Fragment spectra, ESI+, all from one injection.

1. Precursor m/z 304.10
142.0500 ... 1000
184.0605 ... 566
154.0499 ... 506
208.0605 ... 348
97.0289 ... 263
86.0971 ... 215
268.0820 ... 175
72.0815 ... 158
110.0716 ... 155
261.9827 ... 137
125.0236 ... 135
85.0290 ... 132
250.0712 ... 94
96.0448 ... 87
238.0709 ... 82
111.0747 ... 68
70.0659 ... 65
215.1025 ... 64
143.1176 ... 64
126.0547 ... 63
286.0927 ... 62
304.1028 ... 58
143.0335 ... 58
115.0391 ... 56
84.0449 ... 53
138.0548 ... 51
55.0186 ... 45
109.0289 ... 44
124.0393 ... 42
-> Low-mass fragments fit 154.0499 C7H8NO3+, 142.0500 C6H8NO3+, 125.0236 C6H5O3+, 115.0391 C5H7O3+, 110.0716 C5H8N3+, 97.0289 C5H5O2+, 96.0448 C5H6NO+, 86.0971 C5H12N+, 85.0290 C4H5O2+, 84.0449 C4H6NO+. No formula scored well. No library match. RT = 28 s

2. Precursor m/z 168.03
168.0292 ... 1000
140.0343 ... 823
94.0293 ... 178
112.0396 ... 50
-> Low-mass fragments fit 140.0343 C6H6NO3+, 112.0396 C5H6NO2+, 94.0293 C5H4NO+. No formula scored well. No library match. RT = 27 s

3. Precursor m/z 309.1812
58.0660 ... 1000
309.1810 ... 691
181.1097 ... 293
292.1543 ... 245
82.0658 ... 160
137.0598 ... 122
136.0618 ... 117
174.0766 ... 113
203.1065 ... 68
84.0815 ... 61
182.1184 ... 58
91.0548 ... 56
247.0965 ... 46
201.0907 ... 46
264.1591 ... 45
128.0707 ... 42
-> Low-mass fragments fit 174.0766 C7H12NO4+, 136.0618 C5H6N5+, 91.0548 C7H7+, 84.0815 C5H10N+. No formula scored well. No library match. RT = 27 s

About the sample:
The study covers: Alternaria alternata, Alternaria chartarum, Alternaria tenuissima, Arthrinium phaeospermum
MS platform: Q Exactive Plus
Preparation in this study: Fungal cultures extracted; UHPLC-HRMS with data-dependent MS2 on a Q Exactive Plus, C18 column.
Method: UHPLC-HRMS ddMS2 C18 Q Exactive Plus
Dataset: environmental fungi dataset 01
Keywords: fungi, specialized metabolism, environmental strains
